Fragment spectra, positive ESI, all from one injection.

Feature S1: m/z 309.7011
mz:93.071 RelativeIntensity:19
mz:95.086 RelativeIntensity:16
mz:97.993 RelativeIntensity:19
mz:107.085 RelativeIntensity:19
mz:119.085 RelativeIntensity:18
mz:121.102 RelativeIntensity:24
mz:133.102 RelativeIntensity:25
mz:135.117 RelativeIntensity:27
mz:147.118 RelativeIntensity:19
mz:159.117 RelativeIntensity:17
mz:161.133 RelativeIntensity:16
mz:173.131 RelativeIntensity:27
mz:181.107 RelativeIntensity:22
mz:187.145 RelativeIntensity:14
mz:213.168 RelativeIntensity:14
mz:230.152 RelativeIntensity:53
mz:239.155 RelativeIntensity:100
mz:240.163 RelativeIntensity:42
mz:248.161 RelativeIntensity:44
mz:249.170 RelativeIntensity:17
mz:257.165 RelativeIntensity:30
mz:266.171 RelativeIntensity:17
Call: Fragments with one fitting formula: 93.071 C7H9+. Observed at 7.6 min.

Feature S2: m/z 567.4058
mz:95.086 RelativeIntensity:11 label:C7H11+
mz:123.117 RelativeIntensity:12 label:C9H15+
mz:133.102 RelativeIntensity:9 label:C10H13+
mz:135.119 RelativeIntensity:12
mz:145.050 RelativeIntensity:9 label:C6H9O4+
mz:161.132 RelativeIntensity:14 label:C12H17+
mz:163.149 RelativeIntensity:12 label:C12H19+
mz:175.149 RelativeIntensity:9 label:C13H19+
mz:177.163 RelativeIntensity:22
mz:189.161 RelativeIntensity:15
mz:191.180 RelativeIntensity:11 label:C14H23+
mz:201.164 RelativeIntensity:45 label:C15H21+
mz:203.179 RelativeIntensity:35 label:C15H23+
mz:215.180 RelativeIntensity:13 label:C16H23+
mz:217.193 RelativeIntensity:10
mz:255.209 RelativeIntensity:12
mz:257.228 RelativeIntensity:12
mz:269.224 RelativeIntensity:17
mz:405.348 RelativeIntensity:8
mz:423.363 RelativeIntensity:100 label:C30H47O+
mz:424.368 RelativeIntensity:27
mz:563.332 RelativeIntensity:10
Call: Tentative composition C36H55O5+. Confidence 0.88. Observed at 7.9 min.
Chance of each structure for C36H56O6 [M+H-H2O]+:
- CC1=C(O)C(=O)CC(OC2CC(C)(C)CC3C4=CCC5C6(C)CCC(O)C(C)(CO)C6CCC5(C)C4(C)CCC23C)O1, p=0.14
- not listed, p=0.86

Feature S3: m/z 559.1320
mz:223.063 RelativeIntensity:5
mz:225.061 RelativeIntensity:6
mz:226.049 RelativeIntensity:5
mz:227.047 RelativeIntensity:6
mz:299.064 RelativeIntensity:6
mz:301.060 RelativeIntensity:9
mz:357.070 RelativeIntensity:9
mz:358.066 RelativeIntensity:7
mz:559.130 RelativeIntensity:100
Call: Reads as siloxane background ion. This scan alone may not settle the call. Confidence 0.93. Observed at 8.5 min.

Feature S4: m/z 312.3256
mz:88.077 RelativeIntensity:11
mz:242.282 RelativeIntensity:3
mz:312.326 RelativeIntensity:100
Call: The ion is C20H42NO+. This scan alone may not settle the call. Observed at 8.9 min.

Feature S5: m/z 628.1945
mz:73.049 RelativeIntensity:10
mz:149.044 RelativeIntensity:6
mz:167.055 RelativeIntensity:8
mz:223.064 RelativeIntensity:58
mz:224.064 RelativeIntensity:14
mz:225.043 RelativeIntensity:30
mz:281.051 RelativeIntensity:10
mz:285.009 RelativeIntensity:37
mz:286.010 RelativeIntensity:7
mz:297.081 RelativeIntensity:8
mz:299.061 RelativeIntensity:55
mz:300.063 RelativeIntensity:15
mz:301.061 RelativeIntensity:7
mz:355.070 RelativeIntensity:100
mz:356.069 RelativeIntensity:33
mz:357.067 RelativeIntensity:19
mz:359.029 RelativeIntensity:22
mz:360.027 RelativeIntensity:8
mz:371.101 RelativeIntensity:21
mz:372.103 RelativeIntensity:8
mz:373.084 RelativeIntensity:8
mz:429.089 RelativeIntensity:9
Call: Reads as siloxane background ion. Confidence 0.95. Observed at 9.0 min.

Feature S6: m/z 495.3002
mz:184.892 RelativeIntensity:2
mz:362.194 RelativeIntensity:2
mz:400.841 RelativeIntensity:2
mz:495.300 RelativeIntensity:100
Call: The ion is C29H45NaO3P+. Another ion of the same compound would help confirm this. Observed at 9.1 min.

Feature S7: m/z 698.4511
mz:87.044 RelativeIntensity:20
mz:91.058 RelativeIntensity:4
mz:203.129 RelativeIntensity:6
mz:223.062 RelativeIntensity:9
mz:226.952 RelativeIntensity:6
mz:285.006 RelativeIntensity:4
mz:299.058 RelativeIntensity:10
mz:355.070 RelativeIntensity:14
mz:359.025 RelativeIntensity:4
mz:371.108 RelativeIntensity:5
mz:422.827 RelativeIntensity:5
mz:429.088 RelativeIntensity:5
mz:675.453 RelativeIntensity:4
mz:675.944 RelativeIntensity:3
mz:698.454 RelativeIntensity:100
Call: Reads as siloxane background ion. Confidence 0.95. Observed at 9.3 min.

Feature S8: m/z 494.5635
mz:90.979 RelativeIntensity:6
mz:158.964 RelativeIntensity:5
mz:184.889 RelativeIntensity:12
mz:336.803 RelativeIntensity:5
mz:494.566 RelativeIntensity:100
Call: Reads as inorganic or metal-containing ion. Confidence 0.65. Observed at 10.2 min.

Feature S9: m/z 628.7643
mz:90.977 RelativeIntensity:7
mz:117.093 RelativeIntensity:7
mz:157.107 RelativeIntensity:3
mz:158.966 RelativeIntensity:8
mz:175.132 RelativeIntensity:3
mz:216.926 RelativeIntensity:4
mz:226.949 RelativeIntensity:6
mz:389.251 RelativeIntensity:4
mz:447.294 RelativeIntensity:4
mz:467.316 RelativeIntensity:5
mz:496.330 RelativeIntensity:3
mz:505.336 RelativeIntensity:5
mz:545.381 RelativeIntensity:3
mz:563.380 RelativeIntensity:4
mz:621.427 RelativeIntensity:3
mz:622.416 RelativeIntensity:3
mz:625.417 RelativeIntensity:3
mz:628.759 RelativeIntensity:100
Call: Reads as inorganic or metal-containing ion. This scan alone may not settle the call. Confidence 0.77. Observed at 10.6 min.

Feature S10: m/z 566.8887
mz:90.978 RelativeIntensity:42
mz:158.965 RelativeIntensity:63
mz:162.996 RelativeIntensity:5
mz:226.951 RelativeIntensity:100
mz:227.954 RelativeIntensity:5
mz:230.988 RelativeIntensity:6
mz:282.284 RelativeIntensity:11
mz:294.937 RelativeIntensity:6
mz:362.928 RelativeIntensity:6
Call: Reads as inorganic or metal-containing ion. Confidence 0.80. Observed at 11.0 min.

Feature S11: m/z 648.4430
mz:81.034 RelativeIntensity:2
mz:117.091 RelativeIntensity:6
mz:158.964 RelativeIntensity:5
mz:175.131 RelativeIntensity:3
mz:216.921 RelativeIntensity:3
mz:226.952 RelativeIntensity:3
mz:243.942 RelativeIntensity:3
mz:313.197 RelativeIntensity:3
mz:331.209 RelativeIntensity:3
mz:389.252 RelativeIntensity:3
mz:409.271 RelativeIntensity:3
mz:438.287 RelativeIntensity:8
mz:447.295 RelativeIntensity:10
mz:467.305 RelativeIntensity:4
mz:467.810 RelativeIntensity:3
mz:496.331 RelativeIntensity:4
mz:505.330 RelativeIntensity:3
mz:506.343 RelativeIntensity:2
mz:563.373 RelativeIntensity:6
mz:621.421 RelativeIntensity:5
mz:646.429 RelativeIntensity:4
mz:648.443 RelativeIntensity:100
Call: Fragments with one fitting formula: 117.091 C6H13O2+, 81.034 C5H5O+. Observed at 11.0 min.

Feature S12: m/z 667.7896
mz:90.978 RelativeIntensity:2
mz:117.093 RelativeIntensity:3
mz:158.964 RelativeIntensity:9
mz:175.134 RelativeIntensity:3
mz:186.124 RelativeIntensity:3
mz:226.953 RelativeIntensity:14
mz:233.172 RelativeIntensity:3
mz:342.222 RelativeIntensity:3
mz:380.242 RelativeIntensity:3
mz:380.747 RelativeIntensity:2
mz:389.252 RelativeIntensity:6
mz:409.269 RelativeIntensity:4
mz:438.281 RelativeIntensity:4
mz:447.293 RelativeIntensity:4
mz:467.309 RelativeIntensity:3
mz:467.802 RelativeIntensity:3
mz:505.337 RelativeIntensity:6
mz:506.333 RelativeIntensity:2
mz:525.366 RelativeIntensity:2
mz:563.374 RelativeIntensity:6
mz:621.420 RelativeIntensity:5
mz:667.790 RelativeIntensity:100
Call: Reads as inorganic or metal-containing ion. This scan alone may not settle the call. Confidence 0.78. Observed at 11.2 min.

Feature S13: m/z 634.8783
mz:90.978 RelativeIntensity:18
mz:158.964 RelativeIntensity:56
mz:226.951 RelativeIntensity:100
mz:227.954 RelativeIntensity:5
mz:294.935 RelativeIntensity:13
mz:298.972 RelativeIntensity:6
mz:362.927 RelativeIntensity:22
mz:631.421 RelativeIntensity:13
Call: Reads as inorganic or metal-containing ion. Confidence 0.80. Observed at 11.2 min.

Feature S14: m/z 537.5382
mz:90.979 RelativeIntensity:2
mz:129.986 RelativeIntensity:2
mz:158.966 RelativeIntensity:3
mz:162.994 RelativeIntensity:2
mz:281.295 RelativeIntensity:13 label:C18H37N2+
mz:282.279 RelativeIntensity:100 label:C18H36NO+
mz:283.282 RelativeIntensity:27
mz:284.282 RelativeIntensity:3
mz:299.307 RelativeIntensity:22 label:C18H39N2O+
mz:300.312 RelativeIntensity:4
mz:310.309 RelativeIntensity:3
mz:537.536 RelativeIntensity:4 label:C34H69N2O2+ (precursor)
Call: [M+H]+ of C34H68N2O2; probably N-[2-(hexadecanoylamino)ethyl]hexadecanamide, CCCCCCCCCCCCCCCC(=O)NCCNC(=O)CCCCCCCCCCCCCCC or a near isomer. Confidence 0.72. Observed at 11.4 min.
Chance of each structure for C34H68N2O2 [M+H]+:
- N-[2-(hexadecanoylamino)ethyl]hexadecanamide, CCCCCCCCCCCCCCCC(=O)NCCNC(=O)CCCCCCCCCCCCCCC, p=0.72
- not listed, p=0.28

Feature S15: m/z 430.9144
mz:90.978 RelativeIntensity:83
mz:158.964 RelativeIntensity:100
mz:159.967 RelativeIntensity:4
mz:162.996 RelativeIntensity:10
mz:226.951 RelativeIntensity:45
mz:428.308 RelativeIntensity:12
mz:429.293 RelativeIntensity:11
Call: Probably not a sample metabolite as such: salt cluster ion, C6H6O12Na7+. Confidence 0.84. Observed at 11.4 min.

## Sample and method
Source: Mus musculus
Instrument: maXis
Preparation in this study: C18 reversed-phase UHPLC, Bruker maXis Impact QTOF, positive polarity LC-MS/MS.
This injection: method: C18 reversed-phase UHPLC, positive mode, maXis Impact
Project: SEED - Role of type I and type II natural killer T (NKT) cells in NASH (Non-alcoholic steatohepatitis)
